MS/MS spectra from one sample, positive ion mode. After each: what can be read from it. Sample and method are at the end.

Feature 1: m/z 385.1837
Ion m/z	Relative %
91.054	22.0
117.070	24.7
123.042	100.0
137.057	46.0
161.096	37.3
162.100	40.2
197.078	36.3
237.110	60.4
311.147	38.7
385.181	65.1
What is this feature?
Small ions: 117.070 C9H9+, 91.054 C7H7+. Ranked ion formulas (unconfirmed): C17H30NaO8+ (86% of fragment height). Observed at 9.1 min.

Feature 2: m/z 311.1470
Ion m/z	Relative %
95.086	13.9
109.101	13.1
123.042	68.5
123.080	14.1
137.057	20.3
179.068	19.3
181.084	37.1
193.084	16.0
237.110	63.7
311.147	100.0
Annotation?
Ion C14H24NaO6+, likely [M+Na]+ of C14H24O6; structure open. Observed at 9.4 min.
Annotated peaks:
- 311.147 C14H24NaO6+ precursor
- 237.110 C11H18NaO4+ (loss of C3H6O2)
- 193.084 C9H14NaO3+
- 181.084 C8H14NaO3+
- 179.068 C8H12NaO3+
- 137.057 C6H10NaO2+
- 123.080 C8H11O+
- 123.042 C5H8NaO2+
- 109.101 C8H13+
- 95.086 C7H11+

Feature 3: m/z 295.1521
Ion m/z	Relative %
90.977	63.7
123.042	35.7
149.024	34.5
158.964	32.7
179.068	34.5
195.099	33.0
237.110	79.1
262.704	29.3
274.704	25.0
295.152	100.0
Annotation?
Tentative composition C14H24NaO5+. Observed at 9.2 min.

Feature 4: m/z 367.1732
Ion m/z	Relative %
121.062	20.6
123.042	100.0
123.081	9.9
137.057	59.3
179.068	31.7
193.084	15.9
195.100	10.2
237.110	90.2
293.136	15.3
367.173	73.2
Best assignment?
Ion C17H28NaO7+, likely [M+Na]+ of C17H28O7; structure open. Observed at 9.6 min.
Annotated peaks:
- 367.173 C17H28NaO7+ precursor
- 293.136 C14H22NaO5+ (loss of C3H6O2)
- 237.110 C11H18NaO4+
- 195.100 C9H16NaO3+
- 193.084 C9H14NaO3+
- 179.068 C8H12NaO3+
- 137.057 C6H10NaO2+
- 123.081 C8H11O+
- 123.042 C5H8NaO2+
- 121.062 C6H10NaO+

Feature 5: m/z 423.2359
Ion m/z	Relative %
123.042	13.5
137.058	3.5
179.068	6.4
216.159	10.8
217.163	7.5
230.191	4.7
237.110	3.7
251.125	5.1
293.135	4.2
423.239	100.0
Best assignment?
No confident match or formula. Observed at 9.5 min.

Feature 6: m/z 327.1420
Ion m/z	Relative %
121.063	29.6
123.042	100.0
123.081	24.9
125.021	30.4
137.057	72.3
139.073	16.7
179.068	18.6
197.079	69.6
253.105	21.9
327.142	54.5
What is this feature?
Tentative composition C14H24NaO7+. Observed at 9.2 min.
Annotated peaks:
- 327.142 C14H24NaO7+ precursor
- 253.105 C11H18NaO5+ (loss of C3H6O2)
- 197.079 C8H14NaO4+
- 179.068 C8H12NaO3+
- 139.073 C6H12NaO2+
- 137.057 C6H10NaO2+
- 125.021 C4H6NaO3+
- 123.081 C8H11O+
- 123.042 C5H8NaO2+
- 121.063 C6H10NaO+

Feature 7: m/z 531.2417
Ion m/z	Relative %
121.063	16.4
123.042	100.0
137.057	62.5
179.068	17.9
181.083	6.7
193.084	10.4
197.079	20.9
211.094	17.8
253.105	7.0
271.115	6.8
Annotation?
Ranked ion formulas (unconfirmed): C23H40NaO12+ (97% of fragment height). Observed at 9.6 min.

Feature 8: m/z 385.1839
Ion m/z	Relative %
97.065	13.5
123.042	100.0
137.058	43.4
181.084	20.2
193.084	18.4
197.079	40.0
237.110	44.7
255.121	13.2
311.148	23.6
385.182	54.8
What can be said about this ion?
Tentative composition C17H30NaO8+. Observed at 9.6 min.
Annotated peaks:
- 385.182 C17H30NaO8+ precursor
- 255.121 C11H20NaO5+
- 237.110 C11H18NaO4+
- 197.079 C8H14NaO4+
- 193.084 C9H14NaO3+
- 181.084 C8H14NaO3+
- 137.058 C6H10NaO2+
- 123.042 C5H8NaO2+
- 97.065 C6H9O+

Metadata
Study organism: Coral
Acquired on: Q Exactive
Dataset: Coral Organelles
Tags: Coral, non-targted metabolomics
Accession: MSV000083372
